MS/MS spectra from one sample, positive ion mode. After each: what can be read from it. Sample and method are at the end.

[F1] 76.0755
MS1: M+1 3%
76.076, 1000 (C3H10NO+ (precursor)) | 59.073, 804 | 58.065, 344 (C3H8N+ loss of H2O)
ID: Composition C3H10NO+; not identified further. Class: Organonitrogen compounds. Possibly formed in the source. (p = 1.00). RT 250 s. Collision energy 50.

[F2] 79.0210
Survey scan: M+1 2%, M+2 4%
79.021, 1000 (C2H7OS+ (precursor)) | 63.998, 225 | 62.018, 25 | 61.011, 86 (C2H5S+ loss of H2O) | 52.027, 11 |
45.906, 12 | 42.034, 46
ID: Likely Dimethyl sulfoxide, C[S+](C)[O-] (C2H6OS, [M+H]+). (p = 0.89). RT 250 s. Collision energy 50.
Ranked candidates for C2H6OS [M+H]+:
Dimethyl sulfoxide, C[S+](C)[O-] 89%
not listed 11%

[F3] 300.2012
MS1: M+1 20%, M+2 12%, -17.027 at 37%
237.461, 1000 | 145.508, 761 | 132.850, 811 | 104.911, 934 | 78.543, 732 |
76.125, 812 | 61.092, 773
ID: Ion formula probably C12H30NO7+. This scan alone may not settle the call. Some main peaks are unassigned, so the spectrum may be mixed. RT 250 s. Collision energy 50.

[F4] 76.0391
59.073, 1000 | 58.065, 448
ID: Composition C2H6NO2+; not identified further. Some main peaks are unassigned, so the spectrum may be mixed. The spectrum may be mixed. RT 251 s. Collision energy 50.

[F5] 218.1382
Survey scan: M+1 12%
218.137, 146 (C10H20NO4+ (precursor)) | 187.192, 114 | 118.829, 113 | 92.784, 105 | 85.028, 1000 (C4H5O2+ loss of C6H15NO2) |
73.111, 118
ID: Composition C10H20NO4+; not identified further. This scan alone may not settle the call. (p = 0.98). RT 251 s. Collision energy 50.

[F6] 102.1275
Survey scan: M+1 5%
102.128, 1000 (C6H16N+ (precursor)) | 94.602, 74 | 74.096, 123 (C4H12N+ loss of C2H4)
ID: Ion C6H16N+, likely [M+H]+ of C6H15N; structure open. Class: Organonitrogen compounds. This scan alone may not settle the call. (p = 0.78). RT 249 s. Collision energy 50.
Ranked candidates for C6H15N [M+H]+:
Triethylamine, CCN(CC)CC 44%
hexylamine, CCCCCCN 6%
not listed 50%

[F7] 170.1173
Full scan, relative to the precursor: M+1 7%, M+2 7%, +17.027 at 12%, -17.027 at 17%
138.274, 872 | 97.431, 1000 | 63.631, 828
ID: Composition C9H16NO2+; not identified further. This scan alone may not settle the call. Some main peaks are unassigned, so the spectrum may be mixed. RT 250 s. Collision energy 50.

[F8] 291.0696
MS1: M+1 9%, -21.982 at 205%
256.853, 214 | 243.945, 221 | 159.028, 1000 (C5H4N4NaO+ loss of C5H8O4) | 94.880, 213
ID: Ion formula probably C10H12N4NaO5+. (p = 0.60). RT 249 s. Collision energy 50.
Ranked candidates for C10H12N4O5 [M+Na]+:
Inosine, O=c1nc[nH]c2c1ncn2C1OC(CO)C(O)C1O 42%
not listed 58%

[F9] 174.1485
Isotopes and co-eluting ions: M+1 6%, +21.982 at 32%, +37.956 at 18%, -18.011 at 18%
140.108, 474 (C8H14NO+ loss of CH6O) | 115.075, 1000 (C6H11O2+ loss of C3H9N) | 83.043, 484 | 69.070, 625 (C5H9+ loss of C4H11NO2)
ID: Composition C9H20NO2+; not identified further. (p = 1.00). RT 247 s. Collision energy 50.
Ranked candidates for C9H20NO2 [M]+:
Muscarine, CC1OC(C[N+](C)(C)C)CC1O 30%
Butyrylcholine, CCCC(=O)OCC[N+](C)(C)C 10%
not listed 60%

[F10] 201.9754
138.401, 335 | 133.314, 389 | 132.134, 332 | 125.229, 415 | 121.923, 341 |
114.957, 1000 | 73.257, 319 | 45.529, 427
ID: Likely inorganic or metal-containing ion. This scan alone may not settle the call. (p = 0.78). RT 248 s. Collision energy 50.

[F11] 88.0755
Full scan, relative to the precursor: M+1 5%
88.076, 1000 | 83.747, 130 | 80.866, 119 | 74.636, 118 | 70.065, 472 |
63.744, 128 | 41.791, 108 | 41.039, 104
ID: Composition C4H10NO+; not identified further. This scan alone may not settle the call. RT 248 s. Collision energy 50.

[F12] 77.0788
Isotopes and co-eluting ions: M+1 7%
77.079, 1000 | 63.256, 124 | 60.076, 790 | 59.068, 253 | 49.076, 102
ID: Composition C3H10NO+; not identified further. What was isolated is the M+1 isotope of that ion. RT 251 s. Collision energy 50.

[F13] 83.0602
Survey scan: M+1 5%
83.060, 165 (C4H7N2+ (precursor)) | 42.034, 1000 (C2H4N+ loss of C2H3N)
ID: Composition C4H7N2+; not identified further. This scan alone may not settle the call. (p = 0.98). RT 249 s. Collision energy 50.

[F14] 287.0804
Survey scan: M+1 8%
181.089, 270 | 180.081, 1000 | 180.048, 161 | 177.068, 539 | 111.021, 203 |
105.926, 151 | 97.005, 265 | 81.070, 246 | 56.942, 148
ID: Ion formula probably C9H21O6P2+. This scan alone may not settle the call. RT 249 s. Collision energy 50.

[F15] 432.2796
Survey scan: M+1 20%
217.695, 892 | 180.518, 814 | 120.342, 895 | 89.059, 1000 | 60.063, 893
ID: Ion formula probably C18H42NO10+. This scan alone may not settle the call. Some main peaks are unassigned, so the spectrum may be mixed. RT 249 s. Collision energy 50.

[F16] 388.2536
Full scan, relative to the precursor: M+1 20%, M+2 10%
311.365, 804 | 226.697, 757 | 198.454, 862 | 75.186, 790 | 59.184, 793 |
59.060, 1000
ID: Ion formula probably C16H38NO9+. This scan alone may not settle the call. Some main peaks are unassigned, so the spectrum may be mixed. RT 247 s. Collision energy 50.

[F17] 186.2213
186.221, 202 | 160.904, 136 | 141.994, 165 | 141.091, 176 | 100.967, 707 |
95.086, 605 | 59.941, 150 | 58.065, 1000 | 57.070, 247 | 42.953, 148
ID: Composition C12H28N+; not identified further. The spectrum may be mixed. RT 249 s. Collision energy 50.

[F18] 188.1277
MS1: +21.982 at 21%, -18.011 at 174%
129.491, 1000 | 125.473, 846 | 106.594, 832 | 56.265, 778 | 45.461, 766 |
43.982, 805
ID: Ion formula probably C9H18NO3+. Another ion of the same compound would help confirm this. Some main peaks are unassigned, so the spectrum may be mixed. RT 247 s. Collision energy 50.

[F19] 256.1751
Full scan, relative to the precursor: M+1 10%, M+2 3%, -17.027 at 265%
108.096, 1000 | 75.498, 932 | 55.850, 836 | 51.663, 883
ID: Composition C10H26NO6+; not identified further. Another ion of the same compound would help confirm this. Some main peaks are unassigned, so the spectrum may be mixed. RT 250 s. Collision energy 50.

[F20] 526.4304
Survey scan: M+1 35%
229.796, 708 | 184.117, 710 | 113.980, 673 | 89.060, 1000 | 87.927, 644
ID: Ion formula probably C27H60NO8+. This scan alone may not settle the call. Some main peaks are unassigned, so the spectrum may be mixed. RT 248 s. Collision energy 50.

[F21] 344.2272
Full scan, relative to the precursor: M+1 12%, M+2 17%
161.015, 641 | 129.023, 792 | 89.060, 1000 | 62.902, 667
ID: Tentatively heptaethylene glycol, OCCOCCOCCOCCOCCOCCOCCO (C14H30O8, [M+NH4]+). RT 251 s. Collision energy 50.

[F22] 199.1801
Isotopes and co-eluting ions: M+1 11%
156.112, 214 | 131.914, 291 | 100.076, 246 (C5H10NO+ loss of C6H13N) | 91.081, 224 | 83.086, 263 (C6H11+ loss of C5H12N2O) |
74.935, 205 | 74.096, 1000 (C4H12N+ loss of C7H11NO)
ID: Ion C11H23N2O+, likely [M+H]+ of C11H22N2O; structure open. Class: Organic carbonic acids and derivatives. (p = 0.89). RT 250 s. Collision energy 50.
Ranked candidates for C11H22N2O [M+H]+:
3-cyclohexyl-1,1-diethylurea, CCN(CC)C(=O)NC1CCCCC1 20%
not listed 80%

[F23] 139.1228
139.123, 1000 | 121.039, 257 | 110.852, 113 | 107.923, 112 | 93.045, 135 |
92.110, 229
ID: Ion formula probably C8H15N2+. The spectrum may be mixed. RT 248 s. Collision energy 50.

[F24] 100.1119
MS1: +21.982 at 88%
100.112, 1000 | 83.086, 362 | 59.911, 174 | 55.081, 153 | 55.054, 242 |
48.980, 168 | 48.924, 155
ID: Composition C6H14N+; not identified further. RT 249 s. Collision energy 50.

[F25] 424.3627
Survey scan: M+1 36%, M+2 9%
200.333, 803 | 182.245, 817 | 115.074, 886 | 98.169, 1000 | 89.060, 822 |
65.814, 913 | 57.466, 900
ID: Ion formula probably C22H50NO6+. This scan alone may not settle the call. Some main peaks are unassigned, so the spectrum may be mixed. RT 247 s. Collision energy 50.

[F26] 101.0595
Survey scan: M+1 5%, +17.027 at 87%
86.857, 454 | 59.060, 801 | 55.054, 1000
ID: Ion C5H9O2+, likely [M+H]+ of C5H8O2; structure open. Some main peaks are unassigned, so the spectrum may be mixed. RT 249 s. Collision energy 50.

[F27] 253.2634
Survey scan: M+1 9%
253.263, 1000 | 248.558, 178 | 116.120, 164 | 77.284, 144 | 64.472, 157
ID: Ion formula probably C16H33N2+. This scan alone may not settle the call. RT 250 s. Collision energy 50.

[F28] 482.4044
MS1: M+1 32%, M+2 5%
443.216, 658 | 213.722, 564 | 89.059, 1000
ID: Ion formula probably C25H56NO7+. This scan alone may not settle the call. Some main peaks are unassigned, so the spectrum may be mixed. RT 248 s. Collision energy 50.

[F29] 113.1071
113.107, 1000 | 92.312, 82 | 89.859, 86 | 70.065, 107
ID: Composition C6H13N2+; not identified further. This scan alone may not settle the call. RT 247 s. Collision energy 50.

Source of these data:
Mass spectrometer: Thermo Orbitrap Exploris 240
Run type: pooled QC
Sample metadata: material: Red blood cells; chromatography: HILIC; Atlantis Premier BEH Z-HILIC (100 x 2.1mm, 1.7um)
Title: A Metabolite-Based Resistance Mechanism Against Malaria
